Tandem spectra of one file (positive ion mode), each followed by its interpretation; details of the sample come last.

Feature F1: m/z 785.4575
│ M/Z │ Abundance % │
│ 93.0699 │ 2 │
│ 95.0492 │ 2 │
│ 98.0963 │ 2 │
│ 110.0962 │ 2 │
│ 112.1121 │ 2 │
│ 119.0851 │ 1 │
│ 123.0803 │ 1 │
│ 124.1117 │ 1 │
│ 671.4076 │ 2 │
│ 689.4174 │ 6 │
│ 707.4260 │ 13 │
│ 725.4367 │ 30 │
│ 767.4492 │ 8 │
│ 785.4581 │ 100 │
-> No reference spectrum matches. No formula scored well. By mass alone: 112.1121 C7H14N+, 110.0962 C7H12N+, 98.0963 C6H12N+, 95.0492 C6H7O+, 93.0699 C7H9+. RT 9.1 min.

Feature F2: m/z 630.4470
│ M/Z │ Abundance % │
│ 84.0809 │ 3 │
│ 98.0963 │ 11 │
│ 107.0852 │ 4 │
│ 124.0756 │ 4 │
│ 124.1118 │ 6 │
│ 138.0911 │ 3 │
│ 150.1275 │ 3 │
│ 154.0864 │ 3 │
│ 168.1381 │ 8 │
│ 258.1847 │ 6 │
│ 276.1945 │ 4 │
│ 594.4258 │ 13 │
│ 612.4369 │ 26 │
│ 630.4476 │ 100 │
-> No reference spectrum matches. No formula scored well. By mass alone: 168.1381 C10H18NO+, 154.0864 C8H12NO2+, 150.1275 C10H16N+, 138.0911 C8H12NO+, 124.1118 C8H14N+, 124.0756 C7H10NO+, 107.0852 C8H11+, 98.0963 C6H12N+, 84.0809 C5H10N+. RT 8.9 min.

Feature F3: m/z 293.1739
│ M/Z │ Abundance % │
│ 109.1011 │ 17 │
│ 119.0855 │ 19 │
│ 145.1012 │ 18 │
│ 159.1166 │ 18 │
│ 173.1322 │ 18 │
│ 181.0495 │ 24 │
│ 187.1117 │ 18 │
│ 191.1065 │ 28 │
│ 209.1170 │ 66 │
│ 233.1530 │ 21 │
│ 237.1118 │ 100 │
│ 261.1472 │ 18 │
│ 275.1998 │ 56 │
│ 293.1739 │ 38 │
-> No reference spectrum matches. No formula scored well. By mass alone: 173.1322 C13H17+, 159.1166 C12H15+, 119.0855 C9H11+, 109.1011 C8H13+. RT 9.2 min.

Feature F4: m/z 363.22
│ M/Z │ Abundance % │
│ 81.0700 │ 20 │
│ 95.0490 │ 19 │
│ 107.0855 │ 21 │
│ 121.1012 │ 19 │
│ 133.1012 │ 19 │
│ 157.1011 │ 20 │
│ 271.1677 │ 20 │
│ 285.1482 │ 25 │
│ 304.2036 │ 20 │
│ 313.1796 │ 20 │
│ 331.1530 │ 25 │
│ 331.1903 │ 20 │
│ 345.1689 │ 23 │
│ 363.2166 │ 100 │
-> Likely calcium adduct ion: CaC18H33N3O2+. Estimated probability 0.52. RT 9.0 min.

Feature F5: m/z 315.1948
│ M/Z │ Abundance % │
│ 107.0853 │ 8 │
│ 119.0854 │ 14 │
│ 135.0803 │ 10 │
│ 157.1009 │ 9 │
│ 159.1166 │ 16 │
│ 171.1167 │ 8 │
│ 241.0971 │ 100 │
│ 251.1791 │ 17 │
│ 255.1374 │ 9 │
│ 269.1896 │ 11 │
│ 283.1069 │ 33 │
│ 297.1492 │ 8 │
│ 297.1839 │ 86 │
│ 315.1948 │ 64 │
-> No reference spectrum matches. No formula scored well. By mass alone: 171.1167 C13H15+, 159.1166 C12H15+, 157.1009 C12H13+, 135.0803 C9H11O+, 119.0854 C9H11+, 107.0853 C8H11+. RT 9.1 min.

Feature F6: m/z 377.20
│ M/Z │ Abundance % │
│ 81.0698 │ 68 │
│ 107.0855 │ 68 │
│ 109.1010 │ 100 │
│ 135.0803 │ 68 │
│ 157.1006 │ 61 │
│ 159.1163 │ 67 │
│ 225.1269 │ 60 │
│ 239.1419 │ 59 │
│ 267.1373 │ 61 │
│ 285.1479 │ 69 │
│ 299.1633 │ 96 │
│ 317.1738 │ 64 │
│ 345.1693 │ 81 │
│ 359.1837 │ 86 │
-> Likely calcium adduct ion: CaC17H36NO3Cl+. Estimated probability 0.51. RT 9.3 min.

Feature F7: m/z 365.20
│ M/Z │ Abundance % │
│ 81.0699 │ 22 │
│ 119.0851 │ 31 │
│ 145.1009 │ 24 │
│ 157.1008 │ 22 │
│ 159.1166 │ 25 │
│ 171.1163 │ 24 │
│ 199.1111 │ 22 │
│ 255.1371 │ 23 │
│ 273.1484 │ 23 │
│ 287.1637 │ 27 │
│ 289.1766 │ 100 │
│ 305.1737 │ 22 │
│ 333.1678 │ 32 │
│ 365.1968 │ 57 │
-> Likely calcium adduct ion: CaC16H36NO3Cl+. Estimated probability 0.50. RT 9.3 min.

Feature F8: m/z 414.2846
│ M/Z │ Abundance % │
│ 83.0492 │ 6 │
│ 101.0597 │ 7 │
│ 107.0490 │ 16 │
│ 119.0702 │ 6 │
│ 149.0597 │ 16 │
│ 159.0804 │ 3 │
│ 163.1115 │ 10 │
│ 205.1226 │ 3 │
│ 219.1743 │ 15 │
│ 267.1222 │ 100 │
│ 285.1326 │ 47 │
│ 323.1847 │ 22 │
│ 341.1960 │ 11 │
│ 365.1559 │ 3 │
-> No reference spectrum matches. No formula scored well. By mass alone: 163.1115 C11H15O+, 119.0702 C5H11O3+, 107.0490 C7H7O+, 101.0597 C5H9O2+, 83.0492 C5H7O+. RT 9.3 min.

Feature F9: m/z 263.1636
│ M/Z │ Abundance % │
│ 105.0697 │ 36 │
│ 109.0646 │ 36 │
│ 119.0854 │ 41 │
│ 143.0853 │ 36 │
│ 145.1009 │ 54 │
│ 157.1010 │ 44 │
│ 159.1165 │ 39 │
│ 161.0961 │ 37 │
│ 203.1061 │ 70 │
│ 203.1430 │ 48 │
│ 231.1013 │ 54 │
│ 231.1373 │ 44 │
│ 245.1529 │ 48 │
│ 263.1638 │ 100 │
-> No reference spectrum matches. No formula scored well. By mass alone: 159.1165 C12H15+, 157.1010 C12H13+, 143.0853 C11H11+, 119.0854 C9H11+, 109.0646 C7H9O+, 105.0697 C8H9+. RT 9.3 min.

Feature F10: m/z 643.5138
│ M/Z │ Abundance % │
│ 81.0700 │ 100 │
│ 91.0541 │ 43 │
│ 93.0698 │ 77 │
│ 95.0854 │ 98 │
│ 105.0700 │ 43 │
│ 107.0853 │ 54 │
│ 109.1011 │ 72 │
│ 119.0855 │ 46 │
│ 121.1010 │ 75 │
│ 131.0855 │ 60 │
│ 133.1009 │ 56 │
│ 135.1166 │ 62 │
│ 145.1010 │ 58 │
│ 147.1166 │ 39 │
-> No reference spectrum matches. No formula scored well. By mass alone: 147.1166 C11H15+, 135.1166 C10H15+, 131.0855 C10H11+, 121.1010 C9H13+, 119.0855 C9H11+, 109.1011 C8H13+, 107.0853 C8H11+, 105.0700 C8H9+, 95.0854 C7H11+, 93.0698 C7H9+, 91.0541 C7H7+, 81.0700 C6H9+. RT 9.1 min.

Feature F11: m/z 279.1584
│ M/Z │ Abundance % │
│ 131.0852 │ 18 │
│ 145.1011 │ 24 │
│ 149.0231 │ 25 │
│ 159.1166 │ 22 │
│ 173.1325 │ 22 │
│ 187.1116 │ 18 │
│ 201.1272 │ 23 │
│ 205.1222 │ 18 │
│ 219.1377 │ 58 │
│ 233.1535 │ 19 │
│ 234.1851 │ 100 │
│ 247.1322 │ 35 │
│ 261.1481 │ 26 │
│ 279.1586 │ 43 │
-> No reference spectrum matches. No formula scored well. By mass alone: 173.1325 C13H17+, 159.1166 C12H15+, 131.0852 C10H11+. RT 9.3 min.

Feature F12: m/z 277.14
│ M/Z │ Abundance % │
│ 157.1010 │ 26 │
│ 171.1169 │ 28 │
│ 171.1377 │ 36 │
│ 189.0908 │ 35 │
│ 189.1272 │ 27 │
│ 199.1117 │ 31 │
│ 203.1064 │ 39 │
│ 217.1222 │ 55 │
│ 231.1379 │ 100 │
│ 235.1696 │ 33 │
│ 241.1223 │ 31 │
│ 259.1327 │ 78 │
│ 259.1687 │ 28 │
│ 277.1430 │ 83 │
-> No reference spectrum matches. No formula scored well. By mass alone: 171.1377 C10H19O2+. RT 9.0 min.

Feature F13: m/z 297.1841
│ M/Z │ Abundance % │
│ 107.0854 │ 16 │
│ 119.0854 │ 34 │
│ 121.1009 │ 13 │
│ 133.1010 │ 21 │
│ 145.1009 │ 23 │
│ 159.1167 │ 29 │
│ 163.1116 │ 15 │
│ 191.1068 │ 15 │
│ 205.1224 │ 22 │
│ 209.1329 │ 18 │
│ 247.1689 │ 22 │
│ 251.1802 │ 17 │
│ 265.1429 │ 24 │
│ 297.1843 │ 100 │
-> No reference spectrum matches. No formula scored well. By mass alone: 163.1116 C11H15O+, 159.1167 C12H15+, 121.1009 C9H13+, 119.0854 C9H11+, 107.0854 C8H11+. RT 9.1 min.

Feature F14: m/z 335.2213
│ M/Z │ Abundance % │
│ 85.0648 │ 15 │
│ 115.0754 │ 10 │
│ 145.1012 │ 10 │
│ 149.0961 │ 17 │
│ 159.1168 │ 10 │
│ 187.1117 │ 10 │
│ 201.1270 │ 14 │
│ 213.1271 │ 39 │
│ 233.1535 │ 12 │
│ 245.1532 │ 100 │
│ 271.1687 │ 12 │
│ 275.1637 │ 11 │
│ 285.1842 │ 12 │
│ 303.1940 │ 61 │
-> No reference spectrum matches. No formula scored well. By mass alone: 159.1168 C12H15+, 149.0961 C10H13O+, 115.0754 C6H11O2+, 85.0648 C5H9O+. RT 9.2 min.

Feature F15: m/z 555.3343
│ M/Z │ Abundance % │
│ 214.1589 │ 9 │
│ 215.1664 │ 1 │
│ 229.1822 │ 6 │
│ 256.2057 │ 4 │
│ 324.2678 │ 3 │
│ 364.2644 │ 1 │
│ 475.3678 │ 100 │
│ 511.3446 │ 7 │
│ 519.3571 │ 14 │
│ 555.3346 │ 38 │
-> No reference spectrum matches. No formula scored well. RT 9.0 min.
